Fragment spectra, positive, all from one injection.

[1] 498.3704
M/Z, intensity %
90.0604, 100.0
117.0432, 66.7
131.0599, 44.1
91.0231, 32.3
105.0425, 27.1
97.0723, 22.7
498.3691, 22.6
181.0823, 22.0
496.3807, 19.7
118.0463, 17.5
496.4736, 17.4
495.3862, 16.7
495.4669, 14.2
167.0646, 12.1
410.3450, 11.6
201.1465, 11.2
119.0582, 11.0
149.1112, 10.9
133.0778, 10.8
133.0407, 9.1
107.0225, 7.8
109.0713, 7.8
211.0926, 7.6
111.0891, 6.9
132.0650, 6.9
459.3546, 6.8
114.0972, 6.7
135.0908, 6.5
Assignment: By mass alone: 131.0599 C8H7N2+. No formula scored well. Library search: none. Elutes at 421 s.

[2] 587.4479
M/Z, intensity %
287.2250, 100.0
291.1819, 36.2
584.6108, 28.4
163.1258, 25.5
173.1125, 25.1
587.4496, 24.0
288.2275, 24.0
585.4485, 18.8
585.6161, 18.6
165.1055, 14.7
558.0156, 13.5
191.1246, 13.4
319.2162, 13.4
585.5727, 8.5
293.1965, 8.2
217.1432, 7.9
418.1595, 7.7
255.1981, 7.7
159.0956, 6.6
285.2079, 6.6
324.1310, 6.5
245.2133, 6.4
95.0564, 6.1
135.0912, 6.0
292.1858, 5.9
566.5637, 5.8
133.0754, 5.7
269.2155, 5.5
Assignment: By mass alone: 135.0912 C8H11N2+, 133.0754 C8H9N2+. No formula scored well. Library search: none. Elutes at 423 s.

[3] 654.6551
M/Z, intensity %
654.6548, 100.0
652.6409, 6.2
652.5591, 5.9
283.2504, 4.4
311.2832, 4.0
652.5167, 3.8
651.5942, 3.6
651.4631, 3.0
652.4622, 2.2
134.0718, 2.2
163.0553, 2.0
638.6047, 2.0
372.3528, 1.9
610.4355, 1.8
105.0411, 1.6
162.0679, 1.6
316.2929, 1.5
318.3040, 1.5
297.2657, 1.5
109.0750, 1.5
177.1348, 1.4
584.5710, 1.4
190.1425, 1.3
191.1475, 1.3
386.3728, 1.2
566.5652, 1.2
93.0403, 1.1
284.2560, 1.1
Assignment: No formula scored well. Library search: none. Elutes at 425 s.

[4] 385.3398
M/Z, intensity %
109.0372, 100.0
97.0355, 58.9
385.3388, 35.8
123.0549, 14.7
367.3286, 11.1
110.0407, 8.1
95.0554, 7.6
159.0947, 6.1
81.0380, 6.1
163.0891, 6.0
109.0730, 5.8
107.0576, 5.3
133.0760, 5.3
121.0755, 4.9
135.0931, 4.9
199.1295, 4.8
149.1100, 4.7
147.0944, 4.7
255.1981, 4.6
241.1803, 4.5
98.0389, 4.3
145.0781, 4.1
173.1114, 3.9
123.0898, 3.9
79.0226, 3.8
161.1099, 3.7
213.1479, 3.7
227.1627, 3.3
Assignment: Neutral losses: H2O to 367.3286. By mass alone: 133.0760 C8H9N2+. No formula scored well. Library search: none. Elutes at 426 s.

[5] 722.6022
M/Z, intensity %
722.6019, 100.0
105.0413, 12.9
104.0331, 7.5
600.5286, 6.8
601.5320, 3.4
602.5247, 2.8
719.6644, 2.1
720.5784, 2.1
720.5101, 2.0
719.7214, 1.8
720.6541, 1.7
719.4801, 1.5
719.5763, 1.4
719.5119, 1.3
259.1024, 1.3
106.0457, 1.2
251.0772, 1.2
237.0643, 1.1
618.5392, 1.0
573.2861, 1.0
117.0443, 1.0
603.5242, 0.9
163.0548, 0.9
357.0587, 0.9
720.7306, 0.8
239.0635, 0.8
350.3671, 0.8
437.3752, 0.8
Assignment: By mass alone: 163.0548 C13H7+, 117.0443 C7H5N2+. No formula scored well. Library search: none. Elutes at 429 s.

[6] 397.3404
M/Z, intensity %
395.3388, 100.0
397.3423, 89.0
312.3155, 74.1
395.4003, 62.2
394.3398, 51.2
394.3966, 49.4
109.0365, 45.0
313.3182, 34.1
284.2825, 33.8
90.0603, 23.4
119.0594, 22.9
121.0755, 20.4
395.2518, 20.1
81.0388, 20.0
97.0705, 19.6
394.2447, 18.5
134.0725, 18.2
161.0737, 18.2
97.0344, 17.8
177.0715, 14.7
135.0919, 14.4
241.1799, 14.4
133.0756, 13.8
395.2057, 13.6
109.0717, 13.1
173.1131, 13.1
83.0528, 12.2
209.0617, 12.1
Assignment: By mass alone: 135.0919 C8H11N2+, 133.0756 C8H9N2+, 121.0755 C7H9N2+. No formula scored well. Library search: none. Elutes at 430 s.

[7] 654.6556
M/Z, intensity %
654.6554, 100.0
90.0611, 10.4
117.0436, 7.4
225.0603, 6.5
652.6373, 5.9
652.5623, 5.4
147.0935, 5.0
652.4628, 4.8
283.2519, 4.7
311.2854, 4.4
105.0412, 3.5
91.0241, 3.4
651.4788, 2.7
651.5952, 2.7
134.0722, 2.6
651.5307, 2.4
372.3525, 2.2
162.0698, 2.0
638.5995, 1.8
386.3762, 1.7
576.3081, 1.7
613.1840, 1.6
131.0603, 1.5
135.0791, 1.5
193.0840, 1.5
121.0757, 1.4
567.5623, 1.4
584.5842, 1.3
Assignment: By mass alone: 131.0603 C8H7N2+, 121.0757 C7H9N2+. No formula scored well. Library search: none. Elutes at 435 s.

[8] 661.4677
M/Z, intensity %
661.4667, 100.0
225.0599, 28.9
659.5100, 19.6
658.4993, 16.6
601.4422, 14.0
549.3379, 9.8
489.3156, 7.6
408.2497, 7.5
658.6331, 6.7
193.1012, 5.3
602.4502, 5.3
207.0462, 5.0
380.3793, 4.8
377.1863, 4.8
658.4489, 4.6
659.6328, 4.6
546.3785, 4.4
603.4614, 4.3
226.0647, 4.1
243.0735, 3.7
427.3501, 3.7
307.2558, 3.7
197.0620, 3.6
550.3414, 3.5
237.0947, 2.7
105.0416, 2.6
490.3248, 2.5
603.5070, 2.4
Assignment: Best ion formula, uncertain: C37H66NaO8+. Elutes at 436 s.

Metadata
Sample origin: Moorena bouillonii
Acquired on: impact HD
Study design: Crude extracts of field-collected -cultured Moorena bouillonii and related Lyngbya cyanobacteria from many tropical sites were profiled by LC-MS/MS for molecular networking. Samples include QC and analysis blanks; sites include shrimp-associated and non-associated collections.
Sample metadata: material: cyanobacterial biomass; setting: Guam; latitude and longitude as deposited: 13.44 N, 144.64 E; extract: dichloromethane-methanol (2:1); shrimp association: nonshrimp
Project: Moorena bouillonii extracts
Keywords: Cyanobacterium, Moorena bouillonii
Accession: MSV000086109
